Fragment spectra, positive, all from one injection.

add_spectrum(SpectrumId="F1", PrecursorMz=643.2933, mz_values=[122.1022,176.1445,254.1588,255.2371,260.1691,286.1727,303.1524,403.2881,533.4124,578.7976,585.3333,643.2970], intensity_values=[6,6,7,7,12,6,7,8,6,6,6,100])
Tentative composition C33H50NaO7P2+. Another ion of the same compound would help confirm this. It comes off at 7.2 min.

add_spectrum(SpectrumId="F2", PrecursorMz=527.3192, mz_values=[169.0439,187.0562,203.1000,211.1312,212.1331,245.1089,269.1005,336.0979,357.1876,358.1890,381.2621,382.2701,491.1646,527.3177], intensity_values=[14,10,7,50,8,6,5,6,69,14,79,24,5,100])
[M+Na]+ of C26H48O9; probably Rha-C10-C10, CCCCCCCC(CC(=O)O)OC(=O)CC(CCCCCCC)OC1OC(C)C(O)C(O)C1O or a near isomer. Likely class: Fatty Acyls. It comes off at 5.2 min.
Assigned peaks: 381.2621 = C20H38NaO5+; 527.3177 = C26H48NaO9+ precursor
Ranked candidates for C26H48O9 [M+Na]+: Rha-C10-C10, CCCCCCCC(CC(=O)O)OC(=O)CC(CCCCCCC)OC1OC(C)C(O)C(O)C1O (77%); something else (23%)

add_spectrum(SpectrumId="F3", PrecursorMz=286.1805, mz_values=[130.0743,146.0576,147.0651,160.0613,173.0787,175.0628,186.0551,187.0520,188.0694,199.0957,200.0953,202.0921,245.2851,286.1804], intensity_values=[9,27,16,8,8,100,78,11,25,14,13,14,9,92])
Tentative composition C18H24NO2+. A better scan would help confirm this. It comes off at 8.3 min.
Assigned peaks: 186.0551 = C11H8NO2+; 188.0694 = C11H10NO2+ (loss of C7H14); 286.1804 = C18H24NO2+ precursor

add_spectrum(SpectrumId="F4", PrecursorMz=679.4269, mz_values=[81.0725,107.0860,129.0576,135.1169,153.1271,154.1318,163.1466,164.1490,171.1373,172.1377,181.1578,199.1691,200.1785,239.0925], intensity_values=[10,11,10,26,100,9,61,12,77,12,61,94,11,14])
[M+H]+ of C34H62O13; a weak lead is CCCCCCCCCC(CC(=O)O)OC(=O)CC(CCCCCCC)OC1OC(C)C(O)C(O)C1OC1OC(C)C(O)C(O)C1O or something close to it. Likely class: Fatty Acyls. It comes off at 5.4 min.
Assigned peaks: 107.0860 = C8H11+; 135.1169 = C10H15+; 153.1271 = C10H17O+; 163.1466 = C12H19+; 171.1373 = C10H19O2+; 181.1578 = C12H21O+; 199.1691 = C12H23O2+; 239.0925 = C12H15O5+
Ranked candidates for C34H62O13 [M+H]+: CCCCCCCCCC(CC(=O)O)OC(=O)CC(CCCCCCC)OC1OC(C)C(O)C(O)C1OC1OC(C)C(O)C(O)C1O (16%); CCCCCCCCCC(CC(=O)OC(CCCCCCC)CC(=O)O)OC1OC(C)C(O)C(O)C1OC1OC(C)C(O)C(O)C1O (14%); CCCCCCCCCC(CC(=O)O)OC(=O)CC(CCCCCCC)OC1OC(C)C(O)C(OC2OC(C)C(O)C(O)C2O)C1O (4%); something else (66%)

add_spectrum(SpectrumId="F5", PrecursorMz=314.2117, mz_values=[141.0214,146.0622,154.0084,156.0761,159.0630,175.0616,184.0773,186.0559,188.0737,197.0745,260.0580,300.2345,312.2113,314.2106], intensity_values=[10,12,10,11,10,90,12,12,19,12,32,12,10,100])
Tentative composition C20H28NO2+. It comes off at 6.9 min.

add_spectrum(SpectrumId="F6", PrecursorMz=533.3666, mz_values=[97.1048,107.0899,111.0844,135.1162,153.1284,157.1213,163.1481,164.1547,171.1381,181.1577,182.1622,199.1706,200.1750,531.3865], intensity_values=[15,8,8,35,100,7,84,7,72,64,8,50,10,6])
[M+H]+ of C28H52O9; a weak lead is CCCCCCCCCC(CC(=O)OC(CCCCCCC)CC(=O)O)OC1OC(C)C(O)C(O)C1O or something close to it. Likely class: Fatty Acyls. It comes off at 5.8 min.
Assigned peaks: 135.1162 = C10H15+; 153.1284 = C10H17O+; 157.1213 = C9H17O2+; 163.1481 = C12H19+; 171.1381 = C10H19O2+; 181.1577 = C12H21O+; 199.1706 = C12H23O2+
Ranked candidates for C28H52O9 [M+H]+: CCCCCCCCCC(CC(=O)OC(CCCCCCC)CC(=O)O)OC1OC(C)C(O)C(O)C1O (26%); CCCCCCCCCC(CC(=O)O)OC(=O)CC(CCCCCCC)OC1OC(C)C(O)C(O)C1O (18%); something else (56%)

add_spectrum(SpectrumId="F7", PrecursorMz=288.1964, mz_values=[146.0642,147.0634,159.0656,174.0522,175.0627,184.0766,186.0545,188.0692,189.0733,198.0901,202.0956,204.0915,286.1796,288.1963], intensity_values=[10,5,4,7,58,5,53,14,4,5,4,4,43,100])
Ion formula C18H26NO2+; adduct and structure open. It comes off at 8.5 min.

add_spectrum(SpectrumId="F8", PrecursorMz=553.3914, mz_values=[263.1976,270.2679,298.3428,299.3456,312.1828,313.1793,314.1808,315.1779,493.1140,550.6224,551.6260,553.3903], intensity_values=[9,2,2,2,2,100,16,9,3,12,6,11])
Tentative composition C30H58NaO5S+. It comes off at 7.7 min.
Assigned peaks: 313.1793 = C15H30NaO3S+; 553.3903 = C30H58NaO5S+ precursor
Ranked candidates for C30H58O5S [M+Na]+: Didodecyl 3,3'-sulphinylbispropionate, CCCCCCCCCCCCOC(=O)CC[S+]([O-])CCC(=O)OCCCCCCCCCCCC (35%); something else (65%)

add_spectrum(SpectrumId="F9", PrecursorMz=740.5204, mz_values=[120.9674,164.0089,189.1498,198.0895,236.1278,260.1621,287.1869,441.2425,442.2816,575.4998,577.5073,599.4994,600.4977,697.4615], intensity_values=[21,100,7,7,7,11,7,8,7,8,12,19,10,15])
C39H76NNaO8P+; most likely C39H76NO8P as [M+Na]+. No structure assigned. Likely class: Glycerophospholipids. It comes off at 7.3 min.
Assigned peaks: 120.9674 = C2H2O4P+; 189.1498 = C10H21O3+; 599.4994 = C37H68NaO4+

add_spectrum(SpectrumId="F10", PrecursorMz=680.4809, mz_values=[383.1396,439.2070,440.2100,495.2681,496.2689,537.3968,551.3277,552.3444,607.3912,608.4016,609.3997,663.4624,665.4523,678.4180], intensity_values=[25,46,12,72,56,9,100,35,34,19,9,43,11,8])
[M+NH4]+ of C42H63O4P; best candidate, uncertain: Tris(2,4-di-tert-butylphenyl)phosphate, CC(C)(C)c1ccc(OP(=O)(Oc2ccc(C(C)(C)C)cc2C(C)(C)C)Oc2ccc(C(C)(C)C)cc2C(C)(C)C)c(C(C)(C)C)c1. It comes off at 7.4 min.
Assigned peaks: 383.1396 = C22H24O4P+; 439.2070 = C26H32O4P+; 495.2681 = C30H40O4P+; 551.3277 = C34H48O4P+; 607.3912 = C38H56O4P+ (loss of C4H11N); 609.3997 = C38H58O4P+ (loss of C4H9N)
Ranked candidates for C42H63O4P [M+NH4]+: Tris(2,4-di-tert-butylphenyl)phosphate, CC(C)(C)c1ccc(OP(=O)(Oc2ccc(C(C)(C)C)cc2C(C)(C)C)Oc2ccc(C(C)(C)C)cc2C(C)(C)C)c(C(C)(C)C)c1 (65%); something else (35%)

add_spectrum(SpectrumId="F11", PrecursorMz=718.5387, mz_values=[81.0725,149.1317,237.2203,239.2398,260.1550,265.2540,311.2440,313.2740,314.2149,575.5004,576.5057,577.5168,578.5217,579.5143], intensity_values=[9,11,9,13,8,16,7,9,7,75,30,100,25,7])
C39H77NO8P+; most likely C39H76NO8P as [M+H]+. No structure assigned. Likely class: Glycerophospholipids. It comes off at 7.2 min.
Assigned peaks: 149.1317 = C11H17+; 237.2203 = C16H29O+; 265.2540 = C18H33O+; 313.2740 = C19H37O3+; 577.5168 = C37H69O4+; 579.5143 = C33H72O5P+

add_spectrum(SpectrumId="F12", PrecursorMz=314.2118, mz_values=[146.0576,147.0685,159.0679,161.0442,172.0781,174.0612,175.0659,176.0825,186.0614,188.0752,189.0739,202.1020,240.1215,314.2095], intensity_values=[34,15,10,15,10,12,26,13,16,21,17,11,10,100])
C20H28NO2+; most likely C20H27NO2 as [M+H]+. No structure assigned. Some main peaks are unassigned, so the spectrum may be mixed. It comes off at 8.4 min.

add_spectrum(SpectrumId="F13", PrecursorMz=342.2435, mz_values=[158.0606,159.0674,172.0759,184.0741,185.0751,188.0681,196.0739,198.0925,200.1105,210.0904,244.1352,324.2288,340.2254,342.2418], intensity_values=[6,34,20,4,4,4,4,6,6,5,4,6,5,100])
C22H32NO2+; most likely C22H31NO2 as [M+H]+. No structure assigned. Likely class: Quinolines and derivatives. It comes off at 5.1 min.
Assigned peaks: 158.0606 = C10H8NO+; 172.0759 = C11H10NO+; 184.0741 = C12H10NO+; 198.0925 = C13H12NO+; 244.1352 = C15H18NO2+ (loss of C7H14); 324.2288 = C22H30NO+ (loss of H2O); 342.2418 = C22H32NO2+ precursor

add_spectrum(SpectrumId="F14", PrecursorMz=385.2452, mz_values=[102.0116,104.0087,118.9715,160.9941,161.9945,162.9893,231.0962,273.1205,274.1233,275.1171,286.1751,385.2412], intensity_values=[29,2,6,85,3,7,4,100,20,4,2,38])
C19H37N4S2+; most likely C19H36N4S2 as [M+H]+. No structure assigned. It comes off at 7.2 min.
Assigned peaks: 118.9715 = C2H3N2S2+; 231.0962 = C10H19N2S2+; 273.1205 = C11H21N4S2+; 385.2412 = C19H37N4S2+ precursor
Ranked candidates for C19H36N4S2 [M+H]+: 4,6-bis(octylsulfanyl)-1,3,5-triazin-2-amine, CCCCCCCCSc1nc(N)nc(SCCCCCCCC)n1 (23%); 6-(dioctylamino)-1H-1,3,5-triazine-2,4-dithione, CCCCCCCCN(CCCCCCCC)c1nc(=S)[nH]c(=S)[nH]1 (9%); CCCCC(CC)CSc1nc(N)nc(SCC(CC)CCCC)n1 (in silico) (7%); 6-[bis(2-ethylhexyl)amino]-1H-1,3,5-triazine-2,4-dithione, CCCCC(CC)CN(CC(CC)CCCC)c1nc(=S)[nH]c(=S)[nH]1 (3%); something else (58%)

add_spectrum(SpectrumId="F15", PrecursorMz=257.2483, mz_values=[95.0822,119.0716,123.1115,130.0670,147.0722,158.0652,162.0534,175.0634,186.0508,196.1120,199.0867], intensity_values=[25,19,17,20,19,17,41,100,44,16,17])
Tentative composition C16H33O2+. A better scan would help confirm this. Some main peaks are unassigned, so the spectrum may be mixed. It comes off at 6.5 min.

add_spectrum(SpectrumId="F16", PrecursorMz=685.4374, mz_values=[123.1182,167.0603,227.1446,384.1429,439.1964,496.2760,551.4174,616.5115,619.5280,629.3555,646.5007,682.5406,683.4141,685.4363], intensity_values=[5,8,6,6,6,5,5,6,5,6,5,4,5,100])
Tentative composition C42H63NaO4P+. Another ion of the same compound would help confirm this. It comes off at 8.0 min.
Assigned peaks: 123.1182 = C9H15+; 227.1446 = C16H19O+; 439.1964 = C24H33NaO4P+; 685.4363 = C42H63NaO4P+ precursor

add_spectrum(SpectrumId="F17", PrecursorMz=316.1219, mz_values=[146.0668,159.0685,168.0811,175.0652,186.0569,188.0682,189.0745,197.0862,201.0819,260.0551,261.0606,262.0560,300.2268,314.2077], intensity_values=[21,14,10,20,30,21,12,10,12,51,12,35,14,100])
Tentative composition C17H19ClN3O+. A better scan would help confirm this. Some main peaks are unassigned, so the spectrum may be mixed. It comes off at 6.9 min.

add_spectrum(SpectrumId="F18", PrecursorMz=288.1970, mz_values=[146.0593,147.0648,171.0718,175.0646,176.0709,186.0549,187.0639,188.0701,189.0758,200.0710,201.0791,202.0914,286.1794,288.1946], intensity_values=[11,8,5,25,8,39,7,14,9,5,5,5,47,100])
Ion formula C18H26NO2+; adduct and structure open. It comes off at 6.4 min.

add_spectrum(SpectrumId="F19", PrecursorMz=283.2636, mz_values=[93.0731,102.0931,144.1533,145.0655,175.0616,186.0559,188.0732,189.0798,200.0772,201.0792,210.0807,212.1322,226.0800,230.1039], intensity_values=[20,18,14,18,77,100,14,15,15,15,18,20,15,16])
Tentative composition C18H35O2+. A better scan would help confirm this. Some main peaks are unassigned, so the spectrum may be mixed. It comes off at 6.5 min.

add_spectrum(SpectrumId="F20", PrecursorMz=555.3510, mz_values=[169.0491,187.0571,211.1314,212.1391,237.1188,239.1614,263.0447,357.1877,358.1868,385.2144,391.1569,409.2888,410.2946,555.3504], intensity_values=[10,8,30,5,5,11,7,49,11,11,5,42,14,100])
[M+Na]+ of C28H52O9; a weak lead is CCCCCCCCCC(CC(=O)O)OC(=O)CC(CCCCCCC)OC1OC(C)C(O)C(O)C1O or something close to it. Likely class: Fatty Acyls. It comes off at 5.8 min.
Assigned peaks: 169.0491 = C8H9O4+; 187.0571 = C6H12NaO5+; 409.2888 = C22H42NaO5+; 555.3504 = C28H52NaO9+ precursor
Ranked candidates for C28H52O9 [M+Na]+: CCCCCCCCCC(CC(=O)O)OC(=O)CC(CCCCCCC)OC1OC(C)C(O)C(O)C1O (40%); CCCCCCCCCC(CC(=O)OC(CCCCCCC)CC(=O)O)OC1OC(C)C(O)C(O)C1O (15%); something else (45%)

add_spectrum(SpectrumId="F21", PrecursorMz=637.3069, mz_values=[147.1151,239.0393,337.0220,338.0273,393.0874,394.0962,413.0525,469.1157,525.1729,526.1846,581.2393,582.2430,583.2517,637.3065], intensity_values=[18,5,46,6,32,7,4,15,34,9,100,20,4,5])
Tentative composition C33H51O8P2+. It comes off at 6.3 min.
Assigned peaks: 147.1151 = C11H15+; 393.0874 = C15H23O8P2+; 469.1157 = C21H27O8P2+; 581.2393 = C29H43O8P2+ (loss of C4H8); 583.2517 = C29H45O8P2+ (loss of C4H6); 637.3065 = C33H51O8P2+ precursor
Ranked candidates for C33H50O8P2 [M+H]+: CC(C)(C)c1ccc(OP2(=O)OCC3(CO2)COP(=O)(Oc2ccc(C(C)(C)C)cc2C(C)(C)C)OC3)c(C(C)(C)C)c1 (47%); something else (53%)

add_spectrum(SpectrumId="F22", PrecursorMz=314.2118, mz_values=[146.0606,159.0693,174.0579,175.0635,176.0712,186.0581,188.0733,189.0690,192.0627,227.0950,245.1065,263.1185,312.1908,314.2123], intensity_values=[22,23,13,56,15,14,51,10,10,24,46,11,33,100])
Tentative composition C20H28NO2+. A better scan would help confirm this. It comes off at 5.2 min.

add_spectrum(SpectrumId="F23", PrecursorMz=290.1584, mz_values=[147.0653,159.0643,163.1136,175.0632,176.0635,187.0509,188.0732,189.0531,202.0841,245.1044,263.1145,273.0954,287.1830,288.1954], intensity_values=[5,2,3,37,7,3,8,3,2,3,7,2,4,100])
Tentative composition C14H20N5O2+. Some main peaks are unassigned, so the spectrum may be mixed. It comes off at 5.3 min.

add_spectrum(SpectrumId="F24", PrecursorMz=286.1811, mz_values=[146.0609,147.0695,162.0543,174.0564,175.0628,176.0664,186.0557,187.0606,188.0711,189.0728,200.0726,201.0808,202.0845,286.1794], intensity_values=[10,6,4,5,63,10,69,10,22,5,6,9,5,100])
Likely calcium adduct ion: CaC15H29NNa+. It comes off at 7.3 min.

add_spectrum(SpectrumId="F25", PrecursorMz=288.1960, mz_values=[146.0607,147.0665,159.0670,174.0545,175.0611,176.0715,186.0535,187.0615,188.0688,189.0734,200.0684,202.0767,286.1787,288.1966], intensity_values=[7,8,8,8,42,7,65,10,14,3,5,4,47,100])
Ion formula C18H26NO2+; adduct and structure open. It comes off at 5.5 min.

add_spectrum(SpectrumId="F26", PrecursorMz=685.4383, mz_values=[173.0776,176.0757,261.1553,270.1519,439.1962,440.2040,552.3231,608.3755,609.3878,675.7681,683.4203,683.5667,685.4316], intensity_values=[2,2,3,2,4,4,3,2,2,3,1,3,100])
Tentative composition C42H63NaO4P+. Another ion of the same compound would help confirm this. It comes off at 7.4 min.

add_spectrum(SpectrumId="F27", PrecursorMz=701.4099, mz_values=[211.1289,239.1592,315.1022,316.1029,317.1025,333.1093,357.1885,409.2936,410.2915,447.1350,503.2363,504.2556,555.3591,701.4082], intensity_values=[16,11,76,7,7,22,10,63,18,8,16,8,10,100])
Tentative composition C34H62NaO13+. It comes off at 5.4 min.
Assigned peaks: 211.1289 = C10H20NaO3+; 239.1592 = C12H24NaO3+; 701.4082 = C34H62NaO13+ precursor
Ranked candidates for C34H62O13 [M+Na]+: CCCCCCCCCC(CC(=O)O)OC(=O)CC(CCCCCCC)OC1OC(C)C(O)C(O)C1OC1OC(C)C(O)C(O)C1O (14%); CCCCCCCCCC(CC(=O)O)OC(=O)CC(CCCCCCC)OC1OC(C)C(O)C(O)C1(O)C1OC(C)C(O)C(O)C1O (5%); CCCCCCCCCC(CC(=O)OC(CCCCCCC)CC(=O)O)OC1OC(C)C(O)C(O)C1OC1OC(C)C(O)C(O)C1O (4%); CCCCCCCCCC(CC(=O)O)OC(=O)CC(CCCCCCC)OC1OC(C)C(O)C(OC2OC(C)C(O)C(O)C2O)C1O (3%); something else (74%)

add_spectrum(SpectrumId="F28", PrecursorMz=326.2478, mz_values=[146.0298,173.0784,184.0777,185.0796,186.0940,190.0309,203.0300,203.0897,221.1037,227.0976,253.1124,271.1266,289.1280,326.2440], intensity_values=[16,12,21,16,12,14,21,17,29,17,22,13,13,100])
Tentative composition C22H32NO+. A better scan would help confirm this. Some main peaks are unassigned, so the spectrum may be mixed. It comes off at 5.6 min.

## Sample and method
Species: Pseudomonas aeruginosa
MS platform: microTOF LC
Strain: PA14
Extract: ethyl acetate/methanol
Genotype: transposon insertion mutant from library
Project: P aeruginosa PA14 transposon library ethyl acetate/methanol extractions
